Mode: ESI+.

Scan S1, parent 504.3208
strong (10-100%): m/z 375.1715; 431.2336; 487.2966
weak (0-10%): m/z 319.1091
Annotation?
Best ion formula, uncertain: C29H47NO4P+. Estimated probability 0.59. RT 799 s.
Possible structures for C29H43O4P [M+NH4]+ (probability): CC(C)(C)c1cc2c(c(C(C)(C)C)c1)OP(=O)(O)Oc1c(cc(C(C)(C)C)cc1C(C)(C)C)C2 (0.47); none of these (0.53)
Peak formulas, by exact mass: 487.2966 C29H44O4P+ loss of NH3; 431.2336 C25H36O4P+ loss of C4H11N; 375.1715 C21H28O4P+; 319.1091 C17H20O4P+

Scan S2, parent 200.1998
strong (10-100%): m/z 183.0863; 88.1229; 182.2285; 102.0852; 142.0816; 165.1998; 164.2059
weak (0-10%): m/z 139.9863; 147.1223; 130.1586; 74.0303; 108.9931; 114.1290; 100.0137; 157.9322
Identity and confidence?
Best ion formula, uncertain: C12H26NO+. Much of the strong signal is not assigned to this ion. RT 840 s.

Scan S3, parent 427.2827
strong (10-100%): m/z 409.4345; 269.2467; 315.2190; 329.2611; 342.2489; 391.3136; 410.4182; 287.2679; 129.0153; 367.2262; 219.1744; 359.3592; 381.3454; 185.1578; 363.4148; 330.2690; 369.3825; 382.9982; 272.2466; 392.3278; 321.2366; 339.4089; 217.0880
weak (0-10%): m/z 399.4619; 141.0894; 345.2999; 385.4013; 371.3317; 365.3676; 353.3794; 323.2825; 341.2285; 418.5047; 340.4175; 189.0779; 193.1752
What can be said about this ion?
Best ion formula, uncertain: C27H39O4+. A better scan would help confirm this. RT 853 s.

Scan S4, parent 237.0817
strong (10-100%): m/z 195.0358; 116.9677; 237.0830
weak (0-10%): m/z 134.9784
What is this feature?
Likely calcium adduct ion: CaC8H21O3S+. Estimated probability 0.93. RT 846 s.

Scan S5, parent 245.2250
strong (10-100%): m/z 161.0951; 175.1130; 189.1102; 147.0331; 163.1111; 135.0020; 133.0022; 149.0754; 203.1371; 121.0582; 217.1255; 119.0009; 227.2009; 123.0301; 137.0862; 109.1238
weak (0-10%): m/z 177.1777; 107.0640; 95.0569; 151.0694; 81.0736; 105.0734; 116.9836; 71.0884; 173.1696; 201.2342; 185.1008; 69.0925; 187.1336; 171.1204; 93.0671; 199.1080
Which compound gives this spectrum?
Composition C18H29+; not identified further. A better scan would help confirm this. Much of the strong signal is not assigned to this ion. RT 842 s.

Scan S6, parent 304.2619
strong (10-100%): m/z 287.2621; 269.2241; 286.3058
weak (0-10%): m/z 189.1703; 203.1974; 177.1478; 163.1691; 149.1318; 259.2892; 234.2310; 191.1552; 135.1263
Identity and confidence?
Composition C20H34NO+; not identified further. A better scan would help confirm this. RT 849 s.

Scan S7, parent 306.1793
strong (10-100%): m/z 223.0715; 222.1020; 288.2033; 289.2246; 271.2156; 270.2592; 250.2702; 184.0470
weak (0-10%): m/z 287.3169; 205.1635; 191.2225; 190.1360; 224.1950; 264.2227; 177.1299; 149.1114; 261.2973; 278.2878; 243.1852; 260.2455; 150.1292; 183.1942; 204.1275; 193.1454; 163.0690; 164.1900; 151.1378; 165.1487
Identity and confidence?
Best ion formula, uncertain: C16H24N3O3+. A better scan would help confirm this. RT 811 s.

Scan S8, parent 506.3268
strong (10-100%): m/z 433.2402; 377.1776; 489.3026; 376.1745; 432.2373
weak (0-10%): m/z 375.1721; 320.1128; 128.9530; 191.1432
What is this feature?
Mass differences fit NH3 to 489.3026. Ranked ion formulas (unconfirmed): C29H48NO4S+ (48% of fragment height); C23H49NNaO9+ (51% of fragment height). Assuming C29H48NO4S+: peaks explained: 489.3026 C29H45O4S+, 433.2402 C25H37O4S+, 377.1776 C21H29O4S+, 191.1432 C13H19O+. RT 820 s.

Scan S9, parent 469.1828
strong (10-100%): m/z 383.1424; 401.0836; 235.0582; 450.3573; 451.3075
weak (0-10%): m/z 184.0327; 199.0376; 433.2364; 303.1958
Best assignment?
Best ion formula, uncertain: C26H29O8+. A better scan would help confirm this. Much of the strong signal is not assigned to this ion. RT 828 s.

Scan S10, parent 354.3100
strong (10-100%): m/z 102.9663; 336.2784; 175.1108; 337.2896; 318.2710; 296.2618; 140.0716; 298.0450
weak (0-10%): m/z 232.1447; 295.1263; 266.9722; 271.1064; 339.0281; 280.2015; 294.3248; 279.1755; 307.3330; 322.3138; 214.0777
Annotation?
Likely siloxane background ion. A better scan would help confirm this. Estimated probability 0.93. RT 856 s.

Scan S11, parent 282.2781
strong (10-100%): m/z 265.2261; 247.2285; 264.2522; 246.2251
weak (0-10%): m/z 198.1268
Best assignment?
Best ion formula, uncertain: C18H36NO+. Much of the strong signal is not assigned to this ion. RT 812 s.

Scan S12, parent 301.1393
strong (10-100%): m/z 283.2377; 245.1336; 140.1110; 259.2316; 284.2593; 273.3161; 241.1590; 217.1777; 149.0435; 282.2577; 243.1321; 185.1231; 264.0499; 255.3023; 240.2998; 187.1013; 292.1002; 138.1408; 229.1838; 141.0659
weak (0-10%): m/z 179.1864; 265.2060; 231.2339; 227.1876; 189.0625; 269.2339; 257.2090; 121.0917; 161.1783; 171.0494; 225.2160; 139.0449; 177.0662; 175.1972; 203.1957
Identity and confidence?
Composition C16H22NaO4+; not identified further. A better scan would help confirm this. Much of the strong signal is not assigned to this ion. RT 816 s.

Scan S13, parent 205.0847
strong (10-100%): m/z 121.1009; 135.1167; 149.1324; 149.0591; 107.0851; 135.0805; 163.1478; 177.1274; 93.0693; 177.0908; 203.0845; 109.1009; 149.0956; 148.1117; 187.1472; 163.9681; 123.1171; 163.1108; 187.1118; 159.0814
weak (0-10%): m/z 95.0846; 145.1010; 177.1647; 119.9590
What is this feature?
Best ion formula, uncertain: C12H13O3+. RT 834 s.

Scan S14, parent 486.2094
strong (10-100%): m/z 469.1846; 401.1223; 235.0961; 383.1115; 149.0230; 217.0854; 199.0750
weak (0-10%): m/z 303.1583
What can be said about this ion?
Best ion formula, uncertain: C26H32NO8+. Estimated probability 0.81. RT 828 s.
Peak formulas, by exact mass: 469.1846 C26H29O8+ loss of NH3; 401.1223 C21H21O8+ loss of C5H11N; 383.1115 C21H19O7+; 303.1583 C18H23O4+; 235.0961 C13H15O4+; 217.0854 C13H13O3+; 199.0750 C13H11O2+; 149.0230 C8H5O3+

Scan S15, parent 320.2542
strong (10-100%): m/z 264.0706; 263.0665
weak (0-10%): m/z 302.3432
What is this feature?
Best ion formula, uncertain: C18H35NNaO2+. Another ion of the same compound would help confirm this. RT 805 s.

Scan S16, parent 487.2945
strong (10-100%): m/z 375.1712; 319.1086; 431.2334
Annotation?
[M+H]+ of C29H43O4P; best candidate, uncertain: CC(C)(C)c1cc2c(c(C(C)(C)C)c1)OP(=O)(O)Oc1c(cc(C(C)(C)C)cc1C(C)(C)C)C2. Estimated probability 0.54. RT 800 s.
Possible structures for C29H43O4P [M+H]+ (probability): CC(C)(C)c1cc2c(c(C(C)(C)C)c1)OP(=O)(O)Oc1c(cc(C(C)(C)C)cc1C(C)(C)C)C2 (0.54); CC(C)(C)c1ccc2c(C(C)(C)C)c1Cc1c(C(C)(C)C)ccc(c1C(C)(C)C)OP(=O)(O)O2 (0.04); COP1(=O)Oc2c(cc(C(C)(C)C)cc2C(C)(C)C)-c2cc(C(C)(C)C)cc(C(C)(C)C)c2O1 (0.04); CC(C)(C)c1cc2c(c(C(C)(C)C)c1)Cc1c(cc(C(C)(C)C)cc1C(C)(C)C)OP(=O)(O)O2 (0.04); none of these (0.34)
Peak formulas, by exact mass: 431.2334 C25H36O4P+ loss of C4H8; 375.1712 C21H28O4P+; 319.1086 C17H20O4P+

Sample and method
Organism: Homo sapiens
Acquired on: LTQ Orbitrap Velos
Time: 18 hours
Treatment: MERS-CoV delta35 mutant infection
Material: Calu-3 2B4 cells
Method: lipidomics, positive mode
Dataset: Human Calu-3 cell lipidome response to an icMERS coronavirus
